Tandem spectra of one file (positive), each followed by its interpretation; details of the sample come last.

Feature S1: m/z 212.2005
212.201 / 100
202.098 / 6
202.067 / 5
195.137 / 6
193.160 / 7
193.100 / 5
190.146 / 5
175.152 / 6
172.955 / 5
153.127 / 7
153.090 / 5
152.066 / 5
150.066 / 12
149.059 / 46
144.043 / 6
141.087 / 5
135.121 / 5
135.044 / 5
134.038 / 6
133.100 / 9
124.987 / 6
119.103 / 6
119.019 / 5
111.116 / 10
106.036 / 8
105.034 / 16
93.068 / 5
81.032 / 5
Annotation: Mass differences fit C3H9N to 153.127. Low-mass fragments fit 111.116 C8H15+. Formula: undetermined. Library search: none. It comes off at 4.1 min.

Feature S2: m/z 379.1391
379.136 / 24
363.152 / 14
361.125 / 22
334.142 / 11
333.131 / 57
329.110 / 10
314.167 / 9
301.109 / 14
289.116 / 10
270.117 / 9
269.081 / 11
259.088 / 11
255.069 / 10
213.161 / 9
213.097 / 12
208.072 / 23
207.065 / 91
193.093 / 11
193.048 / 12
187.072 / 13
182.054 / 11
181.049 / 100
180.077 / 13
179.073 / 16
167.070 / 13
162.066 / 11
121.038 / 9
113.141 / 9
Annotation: Best ion formula, uncertain: C19H23O8+. It comes off at 2.9 min.
Peaks:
- 379.136 = C19H23O8+ precursor
- 361.125 = C19H21O7+ loss of H2O
- 333.131 = C18H21O6+ loss of CH2O2
- 301.109 = C17H17O5+ loss of C2H6O3
- 269.081 = C16H13O4+
- 213.097 = C7H17O7+
- 207.065 = C11H11O4+
- 193.048 = C10H9O4+
- 181.049 = C9H9O4+
- 167.070 = C9H11O3+

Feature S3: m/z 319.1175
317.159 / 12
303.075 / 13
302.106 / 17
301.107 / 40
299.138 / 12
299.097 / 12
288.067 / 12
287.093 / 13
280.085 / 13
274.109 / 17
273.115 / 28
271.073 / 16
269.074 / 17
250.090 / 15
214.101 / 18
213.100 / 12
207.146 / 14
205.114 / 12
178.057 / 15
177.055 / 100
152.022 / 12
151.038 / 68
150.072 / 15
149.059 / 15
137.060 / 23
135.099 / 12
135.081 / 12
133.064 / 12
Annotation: C17H19O6+; most likely C17H18O6 as [M+H]+. No structure assigned. It comes off at 3.0 min.

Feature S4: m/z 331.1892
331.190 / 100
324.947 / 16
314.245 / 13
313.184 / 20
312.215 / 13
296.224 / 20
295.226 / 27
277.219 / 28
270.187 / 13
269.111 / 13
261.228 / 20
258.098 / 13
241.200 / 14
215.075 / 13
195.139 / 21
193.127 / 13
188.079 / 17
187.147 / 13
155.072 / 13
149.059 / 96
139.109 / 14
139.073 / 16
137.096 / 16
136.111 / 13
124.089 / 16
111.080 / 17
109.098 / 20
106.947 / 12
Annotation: Best ion formula, uncertain: C18H28NaO4+. This ion alone may not settle the call. Much of the strong signal is not assigned to this ion. It comes off at 5.5 min.

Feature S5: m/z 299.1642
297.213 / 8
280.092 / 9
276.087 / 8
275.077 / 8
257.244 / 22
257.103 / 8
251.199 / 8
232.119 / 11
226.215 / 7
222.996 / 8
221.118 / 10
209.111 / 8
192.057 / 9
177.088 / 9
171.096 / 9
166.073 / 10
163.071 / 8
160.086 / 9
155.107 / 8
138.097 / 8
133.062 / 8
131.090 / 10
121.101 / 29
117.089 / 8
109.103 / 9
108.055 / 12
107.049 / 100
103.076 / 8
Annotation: Best ion formula, uncertain: C19H23O3+. It comes off at 4.7 min.
Peaks:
- 221.118 = C13H17O3+ loss of C6H6
- 155.107 = C9H15O2+
- 121.101 = C9H13+
- 109.103 = C8H13+
- 107.049 = C7H7O+
- 103.076 = C5H11O2+

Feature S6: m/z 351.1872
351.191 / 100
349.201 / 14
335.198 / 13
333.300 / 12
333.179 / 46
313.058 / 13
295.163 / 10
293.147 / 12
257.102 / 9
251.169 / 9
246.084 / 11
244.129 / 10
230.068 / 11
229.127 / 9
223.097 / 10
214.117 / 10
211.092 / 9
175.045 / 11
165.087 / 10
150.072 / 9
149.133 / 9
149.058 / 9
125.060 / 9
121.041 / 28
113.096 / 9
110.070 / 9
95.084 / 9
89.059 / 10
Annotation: Low-mass fragments fit 149.133 C11H17+, 89.059 C4H9O2+. Possible markers: 89.059 (polyethylene glycol unit). Formula: undetermined. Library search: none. It comes off at 3.3 min.

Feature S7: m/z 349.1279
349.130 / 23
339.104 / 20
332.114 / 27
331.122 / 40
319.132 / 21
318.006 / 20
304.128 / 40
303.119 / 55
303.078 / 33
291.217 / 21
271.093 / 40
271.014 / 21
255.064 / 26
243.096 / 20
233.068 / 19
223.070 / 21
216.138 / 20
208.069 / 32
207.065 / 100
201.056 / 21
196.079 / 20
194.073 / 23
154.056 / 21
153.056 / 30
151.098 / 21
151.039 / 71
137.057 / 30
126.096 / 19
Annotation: Best ion formula, uncertain: C18H21O7+. This scan alone may not settle the call. Much of the strong signal is not assigned to this ion. It comes off at 2.9 min.

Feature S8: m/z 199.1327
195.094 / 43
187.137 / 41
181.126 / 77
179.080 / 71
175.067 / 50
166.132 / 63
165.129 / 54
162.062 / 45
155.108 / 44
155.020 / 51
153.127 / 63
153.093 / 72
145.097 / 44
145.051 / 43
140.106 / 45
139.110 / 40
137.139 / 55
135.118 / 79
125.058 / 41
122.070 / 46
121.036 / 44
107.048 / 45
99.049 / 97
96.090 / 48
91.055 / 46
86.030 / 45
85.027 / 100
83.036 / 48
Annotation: Ion formula C11H19O3+; adduct and structure open. Much of the strong signal is not assigned to this ion. It comes off at 3.8 min.

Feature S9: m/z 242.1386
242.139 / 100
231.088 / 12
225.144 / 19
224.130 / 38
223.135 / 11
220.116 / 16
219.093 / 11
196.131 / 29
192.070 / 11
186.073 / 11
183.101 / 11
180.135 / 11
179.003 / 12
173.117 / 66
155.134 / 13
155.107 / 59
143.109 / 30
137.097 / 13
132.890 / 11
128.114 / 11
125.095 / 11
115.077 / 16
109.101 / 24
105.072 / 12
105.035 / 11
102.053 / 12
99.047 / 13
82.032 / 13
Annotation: Best ion formula, uncertain: C12H20NO4+. It comes off at 3.9 min.

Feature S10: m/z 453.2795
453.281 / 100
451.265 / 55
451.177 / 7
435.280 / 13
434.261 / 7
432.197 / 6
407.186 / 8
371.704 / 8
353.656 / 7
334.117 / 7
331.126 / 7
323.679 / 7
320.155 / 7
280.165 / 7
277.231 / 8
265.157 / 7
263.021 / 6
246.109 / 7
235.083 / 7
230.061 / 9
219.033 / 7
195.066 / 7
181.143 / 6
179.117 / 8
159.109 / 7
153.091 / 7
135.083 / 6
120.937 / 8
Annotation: Candidate ion formulas, none certain: C24H41N2O4S+ (score 0.09, explains 62%). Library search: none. It comes off at 3.7 min.

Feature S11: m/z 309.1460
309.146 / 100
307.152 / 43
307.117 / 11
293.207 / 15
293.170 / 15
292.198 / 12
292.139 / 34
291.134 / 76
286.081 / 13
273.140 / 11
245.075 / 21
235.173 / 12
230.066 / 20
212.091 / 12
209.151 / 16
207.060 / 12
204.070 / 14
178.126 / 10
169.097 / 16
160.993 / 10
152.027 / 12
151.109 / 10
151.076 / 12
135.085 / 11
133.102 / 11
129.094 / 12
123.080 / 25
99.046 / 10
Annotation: Best ion formula, uncertain: C15H21N2O5+. This scan alone may not settle the call. It comes off at 3.3 min.

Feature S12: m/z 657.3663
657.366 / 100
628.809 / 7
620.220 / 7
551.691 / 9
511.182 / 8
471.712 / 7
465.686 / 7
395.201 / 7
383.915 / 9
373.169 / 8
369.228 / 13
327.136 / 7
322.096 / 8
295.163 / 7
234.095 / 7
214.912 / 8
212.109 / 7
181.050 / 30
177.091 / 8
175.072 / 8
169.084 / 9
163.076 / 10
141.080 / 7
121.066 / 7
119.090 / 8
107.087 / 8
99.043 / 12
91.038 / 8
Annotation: Best ion formula, uncertain: C28H58NaO15+. This ion alone may not settle the call. It comes off at 3.1 min.

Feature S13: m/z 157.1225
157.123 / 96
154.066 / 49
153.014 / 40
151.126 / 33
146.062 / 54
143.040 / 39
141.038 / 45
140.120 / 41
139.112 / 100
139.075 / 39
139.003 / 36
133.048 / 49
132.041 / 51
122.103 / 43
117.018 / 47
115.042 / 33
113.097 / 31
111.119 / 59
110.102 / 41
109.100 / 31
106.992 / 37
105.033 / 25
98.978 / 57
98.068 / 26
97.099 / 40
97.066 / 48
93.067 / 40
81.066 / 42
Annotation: Ion formula C9H17O2+; adduct and structure open. Much of the strong signal is not assigned to this ion. It comes off at 3.3 min.

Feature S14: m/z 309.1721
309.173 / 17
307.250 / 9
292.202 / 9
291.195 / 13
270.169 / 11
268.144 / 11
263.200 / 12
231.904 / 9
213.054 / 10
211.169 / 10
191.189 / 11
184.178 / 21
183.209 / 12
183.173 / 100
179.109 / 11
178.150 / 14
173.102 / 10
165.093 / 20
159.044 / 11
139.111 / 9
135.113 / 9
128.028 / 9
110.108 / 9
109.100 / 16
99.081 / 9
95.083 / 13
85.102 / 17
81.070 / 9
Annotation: Low-mass fragments fit 85.102 C6H13+, 81.070 C6H9+. Formula: undetermined. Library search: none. It comes off at 5.3 min.

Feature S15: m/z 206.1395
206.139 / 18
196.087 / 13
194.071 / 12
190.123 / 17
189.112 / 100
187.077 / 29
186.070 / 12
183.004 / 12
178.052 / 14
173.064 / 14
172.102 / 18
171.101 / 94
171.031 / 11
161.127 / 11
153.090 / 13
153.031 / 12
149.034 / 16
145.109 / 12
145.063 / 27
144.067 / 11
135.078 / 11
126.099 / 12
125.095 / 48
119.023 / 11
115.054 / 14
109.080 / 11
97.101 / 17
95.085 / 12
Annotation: Best ion formula, uncertain: C9H20NO4+. It comes off at 3.2 min.

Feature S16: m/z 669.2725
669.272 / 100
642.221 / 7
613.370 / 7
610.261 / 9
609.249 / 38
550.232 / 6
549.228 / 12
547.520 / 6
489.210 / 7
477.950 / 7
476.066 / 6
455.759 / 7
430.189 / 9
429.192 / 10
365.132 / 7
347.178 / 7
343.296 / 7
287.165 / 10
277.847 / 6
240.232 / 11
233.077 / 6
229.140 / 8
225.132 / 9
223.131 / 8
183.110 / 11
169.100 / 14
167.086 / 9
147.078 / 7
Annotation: Mass differences fit C2H4O2 to 609.249, C6H12O6 to 489.210. Formula: undetermined. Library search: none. It comes off at 4.8 min.

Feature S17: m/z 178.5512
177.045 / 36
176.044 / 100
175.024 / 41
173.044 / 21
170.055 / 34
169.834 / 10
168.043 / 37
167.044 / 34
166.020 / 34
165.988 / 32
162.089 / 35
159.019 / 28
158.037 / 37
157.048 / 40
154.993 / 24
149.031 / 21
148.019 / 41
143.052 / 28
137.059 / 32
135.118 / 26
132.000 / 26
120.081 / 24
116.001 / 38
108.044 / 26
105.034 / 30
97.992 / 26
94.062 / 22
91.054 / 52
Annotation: Formula: undetermined. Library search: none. It comes off at 3.9 min.

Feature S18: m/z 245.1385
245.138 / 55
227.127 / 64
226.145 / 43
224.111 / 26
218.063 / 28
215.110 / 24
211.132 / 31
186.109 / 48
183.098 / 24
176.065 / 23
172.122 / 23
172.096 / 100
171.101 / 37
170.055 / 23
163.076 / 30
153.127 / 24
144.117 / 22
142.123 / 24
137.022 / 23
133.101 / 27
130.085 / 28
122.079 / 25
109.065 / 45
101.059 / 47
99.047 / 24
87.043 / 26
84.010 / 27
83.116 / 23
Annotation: Best ion formula, uncertain: C12H21O5+. This scan alone may not settle the call. Much of the strong signal is not assigned to this ion. It comes off at 3.0 min.

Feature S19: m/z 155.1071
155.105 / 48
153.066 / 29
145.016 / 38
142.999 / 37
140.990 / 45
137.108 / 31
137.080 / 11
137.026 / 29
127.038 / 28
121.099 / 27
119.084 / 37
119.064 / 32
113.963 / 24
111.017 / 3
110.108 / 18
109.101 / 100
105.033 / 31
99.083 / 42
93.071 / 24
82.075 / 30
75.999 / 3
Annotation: Best ion formula, uncertain: C9H15O2+. Possibly formed in the source. Much of the strong signal is not assigned to this ion. It comes off at 4.6 min.

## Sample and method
Species: Homo sapiens
Instrument: maXis (Bruker Daltonics maXis series)
Preparation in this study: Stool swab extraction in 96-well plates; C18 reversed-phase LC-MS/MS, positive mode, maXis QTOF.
Material: human stool
Project: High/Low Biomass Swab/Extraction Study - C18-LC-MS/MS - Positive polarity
Keywords: HighBiomass, LowBiomass
